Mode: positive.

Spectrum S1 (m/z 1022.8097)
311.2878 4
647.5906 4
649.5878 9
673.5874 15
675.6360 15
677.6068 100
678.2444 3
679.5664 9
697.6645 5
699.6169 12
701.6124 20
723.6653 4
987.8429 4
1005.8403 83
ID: Ion formula probably C67H108NO6+. Elutes at 68.6 min.

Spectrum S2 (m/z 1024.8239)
91.0538 100 C7H7+
93.0694 73 C7H9+
95.0851 86 C7H11+
105.0693 74 C8H9+
107.0851 51 C8H11+
117.0694 53 C9H9+
119.0848 84 C9H11+
121.1005 69 C9H13+
131.0847 65 C10H11+
133.1004 68 C10H13+
145.1004 42 C11H13+
147.1161 45 C11H15+
203.1780 57 C15H23+
679.5602 54 C45H75O4+
ID: Ion formula probably C67H110NO6+. Elutes at 69.1 min.

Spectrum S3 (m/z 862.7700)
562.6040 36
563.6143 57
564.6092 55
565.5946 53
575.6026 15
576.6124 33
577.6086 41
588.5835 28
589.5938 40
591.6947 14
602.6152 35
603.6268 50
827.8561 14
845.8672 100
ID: Ion formula probably C54H102NO6+. What was isolated is the M+2 isotope of that ion. Elutes at 69.5 min.

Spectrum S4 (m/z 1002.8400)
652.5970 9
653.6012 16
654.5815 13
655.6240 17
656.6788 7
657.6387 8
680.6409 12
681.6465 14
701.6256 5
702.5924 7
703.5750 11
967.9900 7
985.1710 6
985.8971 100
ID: Ion formula probably C65H112NO6+. Some main peaks are unassigned, so the spectrum may be mixed. Elutes at 69.6 min.

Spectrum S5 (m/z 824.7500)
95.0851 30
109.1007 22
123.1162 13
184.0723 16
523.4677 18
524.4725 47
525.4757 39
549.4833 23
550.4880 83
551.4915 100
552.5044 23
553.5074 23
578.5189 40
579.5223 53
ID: Low-mass fragments fit 123.1162 C9H15+, 109.1007 C8H13+, 95.0851 C7H11+. Elutes at 69.7 min.

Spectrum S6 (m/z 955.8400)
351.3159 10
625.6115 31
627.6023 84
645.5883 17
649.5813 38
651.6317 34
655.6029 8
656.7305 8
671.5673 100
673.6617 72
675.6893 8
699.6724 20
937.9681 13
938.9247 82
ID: Ion formula probably C61H112NO6+. What was isolated is the M+1 isotope of that ion. Elutes at 70.2 min.

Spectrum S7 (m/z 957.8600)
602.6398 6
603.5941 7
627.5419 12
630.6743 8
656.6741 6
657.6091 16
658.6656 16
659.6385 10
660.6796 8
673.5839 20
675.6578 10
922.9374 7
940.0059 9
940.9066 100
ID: Ion formula probably C61H114NO6+. What was isolated is the M+1 isotope of that ion. Elutes at 70.9 min.

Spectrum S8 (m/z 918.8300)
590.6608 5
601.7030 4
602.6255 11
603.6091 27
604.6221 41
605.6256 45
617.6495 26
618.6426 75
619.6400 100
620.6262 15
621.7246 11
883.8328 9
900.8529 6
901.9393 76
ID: Ion formula probably C58H110NO6+. What was isolated is the M+2 isotope of that ion. Elutes at 71.0 min.

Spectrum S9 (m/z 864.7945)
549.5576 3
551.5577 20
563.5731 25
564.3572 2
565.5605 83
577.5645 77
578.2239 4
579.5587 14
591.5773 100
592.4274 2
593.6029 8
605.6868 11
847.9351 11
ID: Ion formula C54H106NO6+; adduct and structure open. A better scan would help confirm this. Elutes at 71.3 min.

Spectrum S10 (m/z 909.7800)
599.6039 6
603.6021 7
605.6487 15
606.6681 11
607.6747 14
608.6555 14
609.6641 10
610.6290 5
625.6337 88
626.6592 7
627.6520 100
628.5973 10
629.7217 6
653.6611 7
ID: Ion formula probably C57H106NaO6+. A better scan would help confirm this. Elutes at 71.6 min.

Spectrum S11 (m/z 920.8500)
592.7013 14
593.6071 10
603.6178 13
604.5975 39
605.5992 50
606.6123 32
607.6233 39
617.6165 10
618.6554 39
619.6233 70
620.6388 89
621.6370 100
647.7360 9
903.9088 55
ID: Ion formula probably C58H112NO6+. What was isolated is the M+2 isotope of that ion. Elutes at 71.8 min.

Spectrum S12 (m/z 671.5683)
95.0852 3
109.1005 3
121.1004 2
123.1164 2
135.1161 4
147.1158 5 C11H15+
149.1315 2
161.1314 5 C12H17+
175.1471 2
303.2277 100 C18H32NaO2+
369.3494 15 C27H45+
671.5689 83 C45H76NaO2+ (precursor)
ID: Tentatively the lipid CE 18:2 (C45H76O2, [M+Na]+). Estimated probability 0.58. Elutes at 72.0 min.

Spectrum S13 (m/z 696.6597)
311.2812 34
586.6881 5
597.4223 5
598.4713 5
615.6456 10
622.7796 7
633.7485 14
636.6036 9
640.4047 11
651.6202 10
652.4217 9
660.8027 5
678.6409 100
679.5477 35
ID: Ion formula probably C47H86NO2+. Elutes at 72.6 min.

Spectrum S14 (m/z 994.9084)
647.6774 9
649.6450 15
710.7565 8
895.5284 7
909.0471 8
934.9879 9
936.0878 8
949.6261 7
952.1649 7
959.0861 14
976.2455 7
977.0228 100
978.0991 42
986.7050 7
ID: Ion formula probably C65H120NO5+. Another ion of the same compound would help confirm this. Elutes at 73.1 min.

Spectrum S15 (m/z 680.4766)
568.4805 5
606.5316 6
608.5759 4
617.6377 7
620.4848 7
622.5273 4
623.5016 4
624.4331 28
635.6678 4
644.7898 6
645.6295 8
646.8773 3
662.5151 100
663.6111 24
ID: Ion formula probably C42H67NO4P+. Another ion of the same compound would help confirm this. Some main peaks are unassigned, so the spectrum may be mixed. Elutes at 74.2 min.

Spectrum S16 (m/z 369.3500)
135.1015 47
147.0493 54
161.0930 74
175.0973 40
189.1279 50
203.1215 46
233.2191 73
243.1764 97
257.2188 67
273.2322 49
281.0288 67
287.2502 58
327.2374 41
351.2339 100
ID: Low-mass fragments fit 135.1015 C6H15O3+. Elutes at 76.4 min.

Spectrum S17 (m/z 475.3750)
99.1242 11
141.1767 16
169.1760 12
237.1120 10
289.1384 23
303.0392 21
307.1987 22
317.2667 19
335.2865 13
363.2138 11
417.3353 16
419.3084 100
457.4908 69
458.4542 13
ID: Ion formula probably C30H51O4+. Some main peaks are unassigned, so the spectrum may be mixed. Elutes at 76.5 min.

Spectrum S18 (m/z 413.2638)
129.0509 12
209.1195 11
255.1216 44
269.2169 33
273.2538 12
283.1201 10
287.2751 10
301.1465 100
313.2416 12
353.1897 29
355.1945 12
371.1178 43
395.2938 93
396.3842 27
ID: Ion formula probably C24H38NaO4+. Some main peaks are unassigned, so the spectrum may be mixed. Elutes at 79.9 min.

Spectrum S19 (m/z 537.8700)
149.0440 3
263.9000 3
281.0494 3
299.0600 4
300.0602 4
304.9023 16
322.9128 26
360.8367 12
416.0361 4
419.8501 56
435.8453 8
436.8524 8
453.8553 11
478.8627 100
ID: Likely inorganic or metal-containing ion. Estimated probability 0.80. Elutes at 80.7 min.

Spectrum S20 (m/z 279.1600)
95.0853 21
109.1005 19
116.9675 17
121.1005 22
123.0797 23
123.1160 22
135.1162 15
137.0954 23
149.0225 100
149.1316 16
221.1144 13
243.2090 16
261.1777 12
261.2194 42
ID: Low-mass fragments fit 149.1316 C11H17+, 137.0954 C9H13O+, 135.1162 C10H15+, 123.1160 C9H15+, 123.0797 C8H11O+, 121.1005 C9H13+, 109.1005 C8H13+, 95.0853 C7H11+. Elutes at 82.9 min.

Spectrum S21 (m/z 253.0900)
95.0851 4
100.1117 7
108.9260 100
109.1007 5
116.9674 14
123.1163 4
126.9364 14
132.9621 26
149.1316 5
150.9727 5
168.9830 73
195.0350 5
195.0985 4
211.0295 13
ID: Low-mass fragments fit 149.1316 C11H17+. Elutes at 84.5 min.

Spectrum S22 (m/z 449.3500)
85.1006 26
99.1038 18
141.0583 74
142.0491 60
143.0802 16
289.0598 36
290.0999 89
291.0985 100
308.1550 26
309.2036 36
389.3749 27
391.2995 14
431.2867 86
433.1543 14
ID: Low-mass fragments fit 143.0802 C6H11N2O2+, 142.0491 C6H8NO3+, 85.1006 C6H13+. Elutes at 84.9 min.

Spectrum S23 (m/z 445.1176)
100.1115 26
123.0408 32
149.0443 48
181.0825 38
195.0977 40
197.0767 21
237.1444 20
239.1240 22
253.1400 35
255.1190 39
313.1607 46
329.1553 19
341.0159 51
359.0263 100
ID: Low-mass fragments fit 100.1115 C6H14N+. Elutes at 88.9 min.

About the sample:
Organism or sample type: Mus musculus
Instrument: LTQ Orbitrap Velos
Time: 7 days
Material: lung
Method: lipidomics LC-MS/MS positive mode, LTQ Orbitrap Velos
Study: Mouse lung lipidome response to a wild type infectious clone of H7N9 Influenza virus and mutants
Tags: omics, lipidomics, H7N9
